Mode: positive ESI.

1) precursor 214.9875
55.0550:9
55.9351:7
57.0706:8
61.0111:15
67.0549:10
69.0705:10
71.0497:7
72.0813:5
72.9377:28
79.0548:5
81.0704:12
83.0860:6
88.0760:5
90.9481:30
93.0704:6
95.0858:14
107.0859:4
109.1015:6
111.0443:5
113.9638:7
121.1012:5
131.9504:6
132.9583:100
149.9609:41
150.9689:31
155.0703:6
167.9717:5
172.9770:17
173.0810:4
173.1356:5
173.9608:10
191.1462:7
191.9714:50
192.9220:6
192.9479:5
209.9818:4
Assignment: Likely iron adduct ion: FeC6H9NO4+. (p = 0.84). Elutes at 98 s.

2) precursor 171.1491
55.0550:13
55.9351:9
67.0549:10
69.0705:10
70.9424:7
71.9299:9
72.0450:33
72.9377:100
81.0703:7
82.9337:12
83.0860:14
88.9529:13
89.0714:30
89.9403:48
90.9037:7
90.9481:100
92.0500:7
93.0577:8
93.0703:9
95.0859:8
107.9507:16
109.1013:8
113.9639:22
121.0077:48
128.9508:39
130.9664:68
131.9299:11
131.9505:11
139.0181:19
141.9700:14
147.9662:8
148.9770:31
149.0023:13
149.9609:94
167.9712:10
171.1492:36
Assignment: Best ion formula, uncertain: C9H19N2O+. A better scan would help confirm this. Some main peaks are unassigned, so the spectrum may be mixed. Elutes at 99 s.

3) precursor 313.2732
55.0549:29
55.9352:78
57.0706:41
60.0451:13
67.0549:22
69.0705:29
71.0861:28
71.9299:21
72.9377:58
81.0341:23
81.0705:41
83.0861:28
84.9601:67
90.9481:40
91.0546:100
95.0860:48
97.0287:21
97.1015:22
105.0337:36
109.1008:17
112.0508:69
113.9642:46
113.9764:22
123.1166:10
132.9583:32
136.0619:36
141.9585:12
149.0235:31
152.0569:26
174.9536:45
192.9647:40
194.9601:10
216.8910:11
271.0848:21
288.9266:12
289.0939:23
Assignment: C19H37O3+; most likely C19H36O3 as [M+H]+. No structure assigned. Some main peaks are unassigned, so the spectrum may be mixed. Elutes at 98 s.

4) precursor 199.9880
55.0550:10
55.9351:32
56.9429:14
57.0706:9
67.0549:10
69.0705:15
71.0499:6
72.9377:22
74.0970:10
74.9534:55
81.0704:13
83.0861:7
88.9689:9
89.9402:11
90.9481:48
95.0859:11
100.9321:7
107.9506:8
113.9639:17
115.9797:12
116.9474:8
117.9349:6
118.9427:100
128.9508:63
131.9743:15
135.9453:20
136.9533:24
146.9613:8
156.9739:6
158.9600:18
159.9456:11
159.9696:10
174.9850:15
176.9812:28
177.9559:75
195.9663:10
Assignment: Reads as inorganic or metal-containing ion. (p = 0.80). Elutes at 98 s.

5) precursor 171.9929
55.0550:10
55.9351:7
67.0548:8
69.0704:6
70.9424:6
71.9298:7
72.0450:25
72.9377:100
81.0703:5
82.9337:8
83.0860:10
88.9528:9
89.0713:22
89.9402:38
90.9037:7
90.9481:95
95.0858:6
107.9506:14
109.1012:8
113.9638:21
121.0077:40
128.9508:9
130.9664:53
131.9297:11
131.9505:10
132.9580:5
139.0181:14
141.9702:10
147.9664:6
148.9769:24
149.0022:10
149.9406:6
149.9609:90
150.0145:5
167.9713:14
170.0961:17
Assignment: Reads as inorganic or metal-containing ion. (p = 0.80). Elutes at 99 s.

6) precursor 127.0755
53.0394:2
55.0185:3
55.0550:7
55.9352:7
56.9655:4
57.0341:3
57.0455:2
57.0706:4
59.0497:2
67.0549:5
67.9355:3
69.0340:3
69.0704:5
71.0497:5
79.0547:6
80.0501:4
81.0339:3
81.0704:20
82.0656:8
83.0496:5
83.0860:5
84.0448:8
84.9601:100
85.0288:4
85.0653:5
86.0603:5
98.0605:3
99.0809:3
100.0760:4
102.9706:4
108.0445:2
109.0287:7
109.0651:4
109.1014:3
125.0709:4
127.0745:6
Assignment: Best ion formula, uncertain: C7H11O2+. The call may need more than this one scan. Some main peaks are unassigned, so the spectrum may be mixed. Elutes at 98 s.

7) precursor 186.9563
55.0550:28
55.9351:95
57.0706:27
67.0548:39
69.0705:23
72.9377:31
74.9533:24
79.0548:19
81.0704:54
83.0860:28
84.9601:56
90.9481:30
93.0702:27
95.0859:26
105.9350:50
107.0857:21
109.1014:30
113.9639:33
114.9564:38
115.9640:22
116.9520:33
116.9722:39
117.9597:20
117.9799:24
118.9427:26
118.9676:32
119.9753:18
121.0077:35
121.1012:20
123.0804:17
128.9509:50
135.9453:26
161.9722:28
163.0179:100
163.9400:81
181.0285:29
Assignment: Reads as inorganic or metal-containing ion. (p = 0.80). Elutes at 98 s.

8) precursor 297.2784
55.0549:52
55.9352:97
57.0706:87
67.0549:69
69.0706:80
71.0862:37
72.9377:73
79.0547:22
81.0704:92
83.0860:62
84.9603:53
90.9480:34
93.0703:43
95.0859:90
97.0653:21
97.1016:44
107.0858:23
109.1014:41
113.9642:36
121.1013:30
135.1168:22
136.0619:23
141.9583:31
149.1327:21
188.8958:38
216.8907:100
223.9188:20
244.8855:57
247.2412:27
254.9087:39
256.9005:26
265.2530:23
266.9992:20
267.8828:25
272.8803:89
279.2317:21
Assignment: Composition C19H37O2+; not identified further. Class: Fatty Acyls. (p = 0.99). Elutes at 98 s.
Peaks:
- 55.0549 = C4H7+
- 57.0706 = C4H9+
- 67.0549 = C5H7+
- 69.0706 = C5H9+
- 71.0862 = C5H11+
- 79.0547 = C6H7+
- 81.0704 = C6H9+
- 83.0860 = C6H11+
- 93.0703 = C7H9+
- 95.0859 = C7H11+
- 97.0653 = C6H9O+
- 97.1016 = C7H13+
- 107.0858 = C8H11+
- 109.1014 = C8H13+
- 121.1013 = C9H13+
- 135.1168 = C10H15+
- 149.1327 = C11H17+
- 265.2530 = C18H33O+ (loss of CH4O)

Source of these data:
MS platform: Q Exactive
Method: C8 column, positive mode, Q Exactive
Run type: blank
Data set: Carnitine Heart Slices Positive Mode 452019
